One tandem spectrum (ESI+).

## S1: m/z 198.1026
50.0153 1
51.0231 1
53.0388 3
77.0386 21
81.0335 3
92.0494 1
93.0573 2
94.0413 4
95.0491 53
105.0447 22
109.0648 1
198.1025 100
The ion is C12H12N3+.
